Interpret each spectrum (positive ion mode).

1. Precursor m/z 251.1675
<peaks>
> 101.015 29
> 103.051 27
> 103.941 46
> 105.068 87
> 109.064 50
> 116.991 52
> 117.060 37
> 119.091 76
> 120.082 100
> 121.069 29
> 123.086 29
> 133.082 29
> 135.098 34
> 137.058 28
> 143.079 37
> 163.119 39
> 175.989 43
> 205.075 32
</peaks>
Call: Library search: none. No confident formula. tR 25.3 min.

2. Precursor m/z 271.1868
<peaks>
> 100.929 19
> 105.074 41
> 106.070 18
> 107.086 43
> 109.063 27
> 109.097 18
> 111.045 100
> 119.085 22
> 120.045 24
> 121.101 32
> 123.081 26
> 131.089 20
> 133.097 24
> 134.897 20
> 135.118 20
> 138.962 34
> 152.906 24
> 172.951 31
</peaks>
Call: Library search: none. No confident formula. Fragments with one fitting formula: 107.086 C8H11+. tR 25.3 min.

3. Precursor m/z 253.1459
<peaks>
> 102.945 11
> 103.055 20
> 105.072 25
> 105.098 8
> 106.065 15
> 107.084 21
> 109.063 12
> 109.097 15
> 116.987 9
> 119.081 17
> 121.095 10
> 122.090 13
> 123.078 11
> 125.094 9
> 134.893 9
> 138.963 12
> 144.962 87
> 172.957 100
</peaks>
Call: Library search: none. No confident formula. Fragments with one fitting formula: 106.065 C7H8N+, 103.055 C8H7+. tR 25.4 min.

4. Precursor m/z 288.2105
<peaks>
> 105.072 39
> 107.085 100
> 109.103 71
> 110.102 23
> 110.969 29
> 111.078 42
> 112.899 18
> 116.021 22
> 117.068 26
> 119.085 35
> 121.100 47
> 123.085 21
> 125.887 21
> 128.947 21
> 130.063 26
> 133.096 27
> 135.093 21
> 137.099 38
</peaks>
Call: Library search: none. No confident formula. tR 25.4 min.

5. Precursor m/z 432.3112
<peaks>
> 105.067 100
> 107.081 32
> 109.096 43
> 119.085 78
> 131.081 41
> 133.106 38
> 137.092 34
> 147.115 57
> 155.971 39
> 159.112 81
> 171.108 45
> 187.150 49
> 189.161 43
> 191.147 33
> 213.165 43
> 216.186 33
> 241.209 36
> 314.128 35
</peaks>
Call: Ion formula probably C26H42NO4+. Some main peaks are unassigned, so the spectrum may be mixed. tR 25.4 min.

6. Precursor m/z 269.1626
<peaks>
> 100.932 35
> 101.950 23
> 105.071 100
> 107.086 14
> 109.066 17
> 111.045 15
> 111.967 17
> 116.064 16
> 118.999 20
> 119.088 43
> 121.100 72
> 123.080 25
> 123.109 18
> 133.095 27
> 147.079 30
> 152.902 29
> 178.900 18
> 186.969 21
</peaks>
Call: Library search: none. No confident formula. Fragments with one fitting formula: 109.066 C7H9O+, 107.086 C8H11+, 105.071 C8H9+. tR 25.4 min.

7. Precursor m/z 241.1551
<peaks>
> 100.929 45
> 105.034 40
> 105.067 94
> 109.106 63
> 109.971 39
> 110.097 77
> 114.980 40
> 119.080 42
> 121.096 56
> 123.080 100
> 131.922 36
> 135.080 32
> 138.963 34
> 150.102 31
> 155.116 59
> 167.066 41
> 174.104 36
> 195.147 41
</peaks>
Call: Peaks explained: 110.097 C7H12N+, 105.067 C3H9N2O2+. Ion formula probably C12H21N2O3+. Some main peaks are unassigned, so the spectrum may be mixed. tR 25.5 min.

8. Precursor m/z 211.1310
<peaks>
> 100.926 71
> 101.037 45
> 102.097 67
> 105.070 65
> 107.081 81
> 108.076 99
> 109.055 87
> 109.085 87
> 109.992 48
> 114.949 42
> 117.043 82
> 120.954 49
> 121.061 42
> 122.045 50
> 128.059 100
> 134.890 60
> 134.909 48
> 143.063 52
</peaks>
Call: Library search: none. No confident formula. Fragments with one fitting formula: 105.070 C8H9+. tR 25.5 min.

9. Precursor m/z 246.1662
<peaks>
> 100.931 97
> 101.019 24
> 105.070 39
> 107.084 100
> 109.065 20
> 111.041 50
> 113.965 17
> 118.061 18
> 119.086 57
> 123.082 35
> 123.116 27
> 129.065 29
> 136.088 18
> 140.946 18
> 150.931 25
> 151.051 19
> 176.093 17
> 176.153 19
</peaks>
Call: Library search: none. No confident formula. tR 25.5 min.

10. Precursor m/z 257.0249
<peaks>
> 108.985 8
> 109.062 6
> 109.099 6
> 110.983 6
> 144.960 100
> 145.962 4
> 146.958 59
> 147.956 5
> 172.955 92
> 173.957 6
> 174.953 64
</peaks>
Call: Reads as inorganic or metal-containing ion. Estimated probability 0.80. tR 25.6 min.

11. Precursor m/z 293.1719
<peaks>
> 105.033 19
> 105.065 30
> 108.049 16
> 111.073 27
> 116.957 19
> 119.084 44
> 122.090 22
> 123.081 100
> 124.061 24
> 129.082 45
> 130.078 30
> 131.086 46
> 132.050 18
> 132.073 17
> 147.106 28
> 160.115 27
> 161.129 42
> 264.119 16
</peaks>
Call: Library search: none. No confident formula. Losses from the precursor: C5H8O4 to 161.129. tR 25.6 min.

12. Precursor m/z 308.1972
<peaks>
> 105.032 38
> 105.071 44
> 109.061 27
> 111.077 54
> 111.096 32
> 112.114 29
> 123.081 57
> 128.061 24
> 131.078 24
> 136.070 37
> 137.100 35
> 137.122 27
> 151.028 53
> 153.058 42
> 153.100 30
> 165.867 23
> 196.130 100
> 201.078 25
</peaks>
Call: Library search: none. No confident formula. Fragments with one fitting formula: 105.071 C8H9+. tR 25.7 min.

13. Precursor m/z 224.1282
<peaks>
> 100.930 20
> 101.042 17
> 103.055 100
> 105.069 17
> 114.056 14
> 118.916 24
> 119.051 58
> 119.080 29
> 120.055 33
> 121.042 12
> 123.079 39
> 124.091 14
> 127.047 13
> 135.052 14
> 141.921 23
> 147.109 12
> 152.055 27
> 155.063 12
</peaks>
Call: Assigned ions: 114.056 C5H8NO2+, 103.055 C8H7+. Ion formula probably C12H18NO3+. Some main peaks are unassigned, so the spectrum may be mixed. tR 25.7 min.

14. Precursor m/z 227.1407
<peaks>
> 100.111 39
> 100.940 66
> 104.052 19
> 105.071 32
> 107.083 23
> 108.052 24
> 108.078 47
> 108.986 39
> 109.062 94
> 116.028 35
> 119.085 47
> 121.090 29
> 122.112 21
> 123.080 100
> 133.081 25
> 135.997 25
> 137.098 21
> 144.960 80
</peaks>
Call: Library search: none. No confident formula. Fragments with one fitting formula: 119.085 C9H11+. tR 25.7 min.

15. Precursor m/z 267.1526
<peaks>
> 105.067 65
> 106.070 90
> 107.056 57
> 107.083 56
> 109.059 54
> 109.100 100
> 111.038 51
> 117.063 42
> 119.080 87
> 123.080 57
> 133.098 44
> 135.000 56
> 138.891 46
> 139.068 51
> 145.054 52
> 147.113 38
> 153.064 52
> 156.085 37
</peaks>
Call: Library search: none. No confident formula. tR 25.7 min.

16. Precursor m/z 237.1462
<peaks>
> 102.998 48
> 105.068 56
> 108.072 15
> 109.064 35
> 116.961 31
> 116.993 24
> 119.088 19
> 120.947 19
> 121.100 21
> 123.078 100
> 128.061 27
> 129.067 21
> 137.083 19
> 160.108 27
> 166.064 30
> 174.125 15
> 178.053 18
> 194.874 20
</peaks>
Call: Ion formula probably C12H22NaO3+. tR 25.8 min.

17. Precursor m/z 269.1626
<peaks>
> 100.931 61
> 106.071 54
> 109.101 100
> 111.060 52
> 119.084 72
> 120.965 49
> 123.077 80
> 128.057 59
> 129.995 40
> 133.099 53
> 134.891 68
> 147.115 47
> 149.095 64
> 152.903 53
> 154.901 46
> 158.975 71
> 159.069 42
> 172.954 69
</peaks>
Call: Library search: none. No confident formula. Fragments with one fitting formula: 109.101 C8H13+. tR 25.8 min.

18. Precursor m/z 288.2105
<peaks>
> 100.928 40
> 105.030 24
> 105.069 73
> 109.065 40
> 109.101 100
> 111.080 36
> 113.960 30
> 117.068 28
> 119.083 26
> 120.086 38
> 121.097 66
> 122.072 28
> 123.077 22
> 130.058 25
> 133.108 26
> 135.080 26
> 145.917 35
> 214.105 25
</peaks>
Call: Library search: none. No confident formula. Fragments with one fitting formula: 109.101 C8H13+. tR 25.8 min.

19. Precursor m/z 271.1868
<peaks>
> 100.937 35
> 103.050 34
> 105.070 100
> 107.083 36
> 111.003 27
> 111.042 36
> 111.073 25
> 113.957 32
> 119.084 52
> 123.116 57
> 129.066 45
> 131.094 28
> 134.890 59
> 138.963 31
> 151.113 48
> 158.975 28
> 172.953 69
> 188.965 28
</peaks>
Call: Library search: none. No confident formula. Fragments with one fitting formula: 151.113 C10H15O+. tR 25.9 min.

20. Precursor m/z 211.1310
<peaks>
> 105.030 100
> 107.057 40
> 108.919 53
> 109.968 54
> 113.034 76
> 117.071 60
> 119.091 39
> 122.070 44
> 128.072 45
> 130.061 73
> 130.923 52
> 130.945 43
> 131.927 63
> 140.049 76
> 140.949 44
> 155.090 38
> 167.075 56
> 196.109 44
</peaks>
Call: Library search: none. No confident formula. tR 25.9 min.

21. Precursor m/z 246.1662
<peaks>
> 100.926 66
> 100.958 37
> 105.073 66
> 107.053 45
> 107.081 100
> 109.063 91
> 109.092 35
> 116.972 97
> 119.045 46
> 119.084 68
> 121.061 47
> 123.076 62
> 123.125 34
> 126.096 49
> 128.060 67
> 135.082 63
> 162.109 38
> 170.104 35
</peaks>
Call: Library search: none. No confident formula. Fragments with one fitting formula: 170.104 C6H12N5O+. tR 26.0 min.

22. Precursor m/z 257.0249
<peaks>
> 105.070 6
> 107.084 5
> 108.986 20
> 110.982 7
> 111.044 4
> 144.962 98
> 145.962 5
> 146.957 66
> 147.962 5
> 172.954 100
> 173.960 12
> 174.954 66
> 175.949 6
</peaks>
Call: Reads as inorganic or metal-containing ion. Estimated probability 0.80. tR 26.0 min.

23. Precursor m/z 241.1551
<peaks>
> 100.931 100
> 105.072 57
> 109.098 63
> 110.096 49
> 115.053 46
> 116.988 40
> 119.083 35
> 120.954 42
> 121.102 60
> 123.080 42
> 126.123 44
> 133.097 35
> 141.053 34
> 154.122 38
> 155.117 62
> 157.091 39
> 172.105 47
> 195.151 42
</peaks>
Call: Fragments: 154.122 C9H16NO+, 121.102 C9H13+, 110.096 C7H12N+. Ion formula probably C12H21N2O3+. Some main peaks are unassigned, so the spectrum may be mixed. tR 26.0 min.

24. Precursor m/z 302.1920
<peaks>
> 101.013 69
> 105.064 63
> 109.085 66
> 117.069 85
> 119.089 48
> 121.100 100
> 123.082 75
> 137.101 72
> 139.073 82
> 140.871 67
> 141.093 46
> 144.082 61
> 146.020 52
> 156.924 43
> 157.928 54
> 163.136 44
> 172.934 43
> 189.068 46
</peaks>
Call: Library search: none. No confident formula. tR 26.1 min.

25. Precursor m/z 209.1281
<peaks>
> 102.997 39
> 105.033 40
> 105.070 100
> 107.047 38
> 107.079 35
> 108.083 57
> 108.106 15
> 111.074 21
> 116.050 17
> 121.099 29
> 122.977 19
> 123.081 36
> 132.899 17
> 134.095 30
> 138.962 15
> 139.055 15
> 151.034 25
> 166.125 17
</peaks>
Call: Peaks explained: 105.070 C8H9+, 105.033 C7H5O+. Ion formula probably C11H17N2O2+. Some main peaks are unassigned, so the spectrum may be mixed. tR 26.1 min.

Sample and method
Listed for the study as a whole: rat, mouse
MS platform: 6530 QTOF/MS
Preparation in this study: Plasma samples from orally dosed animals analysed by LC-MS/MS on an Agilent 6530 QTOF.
Material: plasma
Time: 1 h
Data set: sildenafil oral dosing in vivo data at rat, mouse
Repository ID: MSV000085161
